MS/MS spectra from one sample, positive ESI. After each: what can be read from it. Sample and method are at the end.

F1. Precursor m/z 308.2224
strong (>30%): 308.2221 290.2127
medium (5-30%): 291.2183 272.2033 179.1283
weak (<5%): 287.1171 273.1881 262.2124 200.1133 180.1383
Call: Best ion formula, uncertain: C18H30NO3+. It comes off at 214 s.
Assigned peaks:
- 308.2221 = precursor
- 290.2127 = C18H28NO2+ loss of H2O
- 180.1383 = C11H18NO+

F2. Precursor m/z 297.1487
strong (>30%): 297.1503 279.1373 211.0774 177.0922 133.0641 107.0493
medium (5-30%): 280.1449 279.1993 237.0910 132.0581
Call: Mass differences fit H2O to 279.1373. By mass alone: 107.0493 C7H7O+. It comes off at 189 s.

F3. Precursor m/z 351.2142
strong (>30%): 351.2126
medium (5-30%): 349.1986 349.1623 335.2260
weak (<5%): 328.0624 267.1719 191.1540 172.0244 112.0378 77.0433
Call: No confident match or formula. It comes off at 215 s.

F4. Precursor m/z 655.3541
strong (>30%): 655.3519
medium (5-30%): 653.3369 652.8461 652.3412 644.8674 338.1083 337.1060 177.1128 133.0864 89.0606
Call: Best ion formula, uncertain: C28H56NaO15+. Another ion of the same compound would help confirm this. It comes off at 197 s.

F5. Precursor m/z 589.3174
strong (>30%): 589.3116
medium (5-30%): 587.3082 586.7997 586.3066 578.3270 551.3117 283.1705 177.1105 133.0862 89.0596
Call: By mass alone: 133.0862 C6H13O3+, 89.0596 C4H9O2+. Often a marker: 133.0862 (polyethylene glycol unit), 89.0596 (polyethylene glycol unit); isomers are possible. It comes off at 190 s.

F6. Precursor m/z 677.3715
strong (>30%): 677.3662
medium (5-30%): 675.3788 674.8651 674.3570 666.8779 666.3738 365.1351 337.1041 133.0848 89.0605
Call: By mass alone: 89.0605 C4H9O2+. Often a marker: 89.0605 (polyethylene glycol unit); isomers are possible. It comes off at 197 s.

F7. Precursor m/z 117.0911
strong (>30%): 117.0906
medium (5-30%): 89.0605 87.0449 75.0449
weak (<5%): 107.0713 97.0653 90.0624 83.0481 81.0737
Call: Ion C6H13O2+, likely [M+H]+ of C6H12O2; structure open. This scan alone may not settle the call. It comes off at 196 s.
Chance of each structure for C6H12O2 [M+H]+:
- hexanoate, CCCCCC(=O)O 0.25
- 2-Methylvaleric Acid, CCCC(C)C(=O)O 0.09
- CCC(C)CC(=O)O 0.06
- 2-ethylbutyric acid, CCC(CC)C(=O)O 0.05
- 4-Methylvaleric acid, CC(C)CCC(=O)O 0.05
- none of these 0.50
Assigned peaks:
- 117.0906 = precursor
- 89.0605 = C4H9O2+ loss of C2H4
- 87.0449 = C4H7O2+ loss of C2H6
- 83.0481 = C5H7O+ loss of CH6O
- 75.0449 = C3H7O2+ loss of C3H6

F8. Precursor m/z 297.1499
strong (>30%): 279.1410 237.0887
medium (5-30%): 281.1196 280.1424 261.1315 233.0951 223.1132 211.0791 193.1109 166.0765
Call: The ion is C19H21O3+. This scan alone may not settle the call. It comes off at 183 s.

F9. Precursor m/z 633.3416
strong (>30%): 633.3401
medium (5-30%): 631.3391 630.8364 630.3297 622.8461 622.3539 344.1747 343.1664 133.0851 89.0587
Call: By mass alone: 89.0587 C4H9O2+. Often a marker: 89.0587 (polyethylene glycol unit); isomers are possible. It comes off at 193 s.

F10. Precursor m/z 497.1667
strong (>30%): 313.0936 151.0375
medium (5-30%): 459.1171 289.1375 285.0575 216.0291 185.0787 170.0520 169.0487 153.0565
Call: The ion is C23H29O12+. This scan alone may not settle the call. It comes off at 191 s.

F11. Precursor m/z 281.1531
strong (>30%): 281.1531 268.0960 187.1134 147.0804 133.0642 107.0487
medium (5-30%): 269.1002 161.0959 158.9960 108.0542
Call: Best ion formula, uncertain: C19H21O2+. It comes off at 181 s.
Chance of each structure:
- 4-[7-(4-hydroxyphenyl)hepta-1,6-dienyl]phenol, Oc1ccc(C=CCCCC=Cc2ccc(O)cc2)cc1 as [M+H]+ 0.19
- 1,7-bis(4-hydroxyphenyl)-(6E)-6-hepten-3-ol, Oc1ccc(C=CCCC(O)CCc2ccc(O)cc2)cc1 as [M+H-H2O]+ 0.11
- none of these 0.70
Assigned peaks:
- 281.1531 = precursor
- 161.0959 = C11H13O+
- 147.0804 = C10H11O+
- 133.0642 = C9H9O+
- 107.0487 = C7H7O+

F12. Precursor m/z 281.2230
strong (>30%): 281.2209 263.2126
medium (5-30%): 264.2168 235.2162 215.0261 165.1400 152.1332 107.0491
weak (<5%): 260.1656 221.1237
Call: Best ion formula, uncertain: C16H29N2O2+. It comes off at 208 s.
Assigned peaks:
- 281.2209 = precursor
- 263.2126 = C16H27N2O+ loss of H2O
- 235.2162 = C15H27N2+ loss of CH2O2
- 107.0491 = C7H7O+

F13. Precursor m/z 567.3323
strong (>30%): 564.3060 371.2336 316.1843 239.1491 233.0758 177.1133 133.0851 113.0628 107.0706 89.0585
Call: By mass alone: 107.0706 C4H11O3+. It comes off at 190 s.

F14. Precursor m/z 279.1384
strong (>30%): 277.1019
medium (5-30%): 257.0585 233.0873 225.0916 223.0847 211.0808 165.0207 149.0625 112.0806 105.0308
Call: Best ion formula, uncertain: C19H19O2+. This scan alone may not settle the call. It comes off at 197 s.

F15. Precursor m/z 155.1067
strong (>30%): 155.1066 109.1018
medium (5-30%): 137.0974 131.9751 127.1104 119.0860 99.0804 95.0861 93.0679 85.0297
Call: The ion is C9H15O2+. This scan alone may not settle the call. It comes off at 205 s.

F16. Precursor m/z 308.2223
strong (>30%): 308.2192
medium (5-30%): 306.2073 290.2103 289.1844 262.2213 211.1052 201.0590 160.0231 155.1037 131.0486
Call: Mass differences fit H2O to 290.2103. It comes off at 215 s.

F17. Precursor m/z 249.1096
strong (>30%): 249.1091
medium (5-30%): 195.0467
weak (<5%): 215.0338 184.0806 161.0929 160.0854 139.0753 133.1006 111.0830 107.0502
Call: Best ion formula, uncertain: C12H18NaO4+. This scan alone may not settle the call. It comes off at 211 s.

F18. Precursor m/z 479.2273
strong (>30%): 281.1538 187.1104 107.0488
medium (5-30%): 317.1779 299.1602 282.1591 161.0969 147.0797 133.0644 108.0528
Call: Ion C25H35O9+, likely [M+H]+ of C25H34O9; structure open. This scan alone may not settle the call. It comes off at 181 s.
Chance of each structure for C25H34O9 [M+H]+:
- OCC1OC(OC(CCc2ccc(O)cc2)CC(O)CCc2ccc(O)cc2)C(O)C(O)C1O 0.31
- OCC1OC(OC(CCc2ccc(O)cc2)C(O)CCCc2ccc(O)cc2)C(O)C(O)C1O 0.05
- OCC1OC(OC(CCCCc2ccc(O)c(O)c2)CCc2ccc(O)cc2)C(O)C(O)C1O 0.04
- none of these 0.60
Assigned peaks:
- 281.1538 = C19H21O2+
- 147.0797 = C10H11O+
- 133.0644 = C9H9O+
- 107.0488 = C7H7O+

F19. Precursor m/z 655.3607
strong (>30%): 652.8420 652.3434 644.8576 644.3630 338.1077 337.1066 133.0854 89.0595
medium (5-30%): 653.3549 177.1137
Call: By mass alone: 89.0595 C4H9O2+. Often a marker: 89.0595 (polyethylene glycol unit); isomers are possible. It comes off at 194 s.

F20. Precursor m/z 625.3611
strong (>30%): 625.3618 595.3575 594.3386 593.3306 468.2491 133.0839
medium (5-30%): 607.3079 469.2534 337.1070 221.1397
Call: Ion C34H49N4O7+, likely [M+H]+ of C34H48N4O7; structure open. This scan alone may not settle the call. It comes off at 210 s.
Assigned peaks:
- 625.3618 = precursor
- 594.3386 = C33H46N4O6+•
- 593.3306 = C33H45N4O6+ loss of CH4O
- 468.2491 = C26H34N3O5+

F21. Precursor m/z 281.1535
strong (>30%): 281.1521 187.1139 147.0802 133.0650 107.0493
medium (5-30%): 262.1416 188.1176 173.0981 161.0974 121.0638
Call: The ion is C19H21O2+. This scan alone may not settle the call. It comes off at 199 s.
Assigned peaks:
- 281.1521 = precursor
- 147.0802 = C10H11O+
- 133.0650 = C9H9O+
- 121.0638 = C8H9O+
- 107.0493 = C7H7O+

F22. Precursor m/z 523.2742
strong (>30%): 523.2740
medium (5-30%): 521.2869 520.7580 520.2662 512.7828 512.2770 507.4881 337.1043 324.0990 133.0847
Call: Best ion formula, uncertain: C22H44NaO12+. Another ion of the same compound would help confirm this. It comes off at 182 s.

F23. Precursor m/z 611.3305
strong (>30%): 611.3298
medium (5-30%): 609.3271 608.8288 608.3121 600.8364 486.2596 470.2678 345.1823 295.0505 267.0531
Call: Unknown. It comes off at 189 s.

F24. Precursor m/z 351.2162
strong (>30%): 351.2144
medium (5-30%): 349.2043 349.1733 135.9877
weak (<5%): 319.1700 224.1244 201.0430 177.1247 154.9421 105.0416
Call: Best ion formula, uncertain: C20H31O5+. This scan alone may not settle the call. It comes off at 214 s.

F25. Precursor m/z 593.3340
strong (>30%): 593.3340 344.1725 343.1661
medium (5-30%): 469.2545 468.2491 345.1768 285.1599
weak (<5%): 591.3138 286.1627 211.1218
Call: Ion C33H45N4O6+, likely [M+H]+ of C33H44N4O6; structure open. It comes off at 208 s.
Chance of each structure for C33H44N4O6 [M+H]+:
- CCC1=C(C)C(=O)NC1CC1=NC(=Cc2[nH]c(CC3NC(=O)C(CC)C3C)c(C)c2CCC(=O)O)C(CCC(=O)O)=C1C (in silico) 0.12
- CCC=C(C)C(Cc1[nH]c(C=C2N=C(CC3NC(=O)C(C)=C3CC)C(C)=C2CCC(=O)O)c(CCC(=O)O)c1C)NC=O 0.04
- none of these 0.84
Assigned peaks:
- 593.3340 = precursor
- 469.2545 = C26H35N3O5+•
- 468.2491 = C26H34N3O5+
- 344.1725 = C19H24N2O4+•
- 343.1661 = C19H23N2O4+
- 285.1599 = C17H21N2O2+
- 211.1218 = C14H15N2+

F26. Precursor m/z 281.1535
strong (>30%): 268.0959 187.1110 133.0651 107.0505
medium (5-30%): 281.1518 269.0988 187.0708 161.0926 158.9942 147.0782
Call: Best ion formula, uncertain: C19H21O2+. Some main peaks are unassigned, so the spectrum may be mixed. It comes off at 181 s.

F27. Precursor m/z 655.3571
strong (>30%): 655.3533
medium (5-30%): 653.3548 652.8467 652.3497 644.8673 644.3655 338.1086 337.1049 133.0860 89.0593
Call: By mass alone: 133.0860 C6H13O3+, 89.0593 C4H9O2+. Often a marker: 133.0860 (polyethylene glycol unit), 89.0593 (polyethylene glycol unit); isomers are possible. It comes off at 195 s.

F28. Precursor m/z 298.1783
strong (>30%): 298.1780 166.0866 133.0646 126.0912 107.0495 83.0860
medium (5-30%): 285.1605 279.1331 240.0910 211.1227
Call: Best ion formula, uncertain: C19H24NO2+. This scan alone may not settle the call. It comes off at 211 s.
Assigned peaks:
- 298.1780 = precursor
- 166.0866 = C9H12NO2+
- 133.0646 = C9H9O+
- 126.0912 = C7H12NO+
- 107.0495 = C7H7O+
- 83.0860 = C6H11+

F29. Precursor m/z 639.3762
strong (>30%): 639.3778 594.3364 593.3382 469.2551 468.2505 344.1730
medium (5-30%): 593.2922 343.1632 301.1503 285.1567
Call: Ion C35H51N4O7+, likely [M+H]+ of C35H50N4O7; structure open. It comes off at 217 s.
Assigned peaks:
- 639.3778 = precursor
- 468.2505 = C26H34N3O5+
- 344.1730 = C19H24N2O4+•
- 343.1632 = C19H23N2O4+
- 301.1503 = C12H21N4O5+

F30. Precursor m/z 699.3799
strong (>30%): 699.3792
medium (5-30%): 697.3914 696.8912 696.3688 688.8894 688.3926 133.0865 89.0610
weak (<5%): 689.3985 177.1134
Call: By mass alone: 133.0865 C6H13O3+. Often a marker: 133.0865 (polyethylene glycol unit); isomers are possible. It comes off at 199 s.

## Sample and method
Sample origin: Homo sapiens
Instrument: maXis
Material: feces
Project: Danone fermentation study
Repository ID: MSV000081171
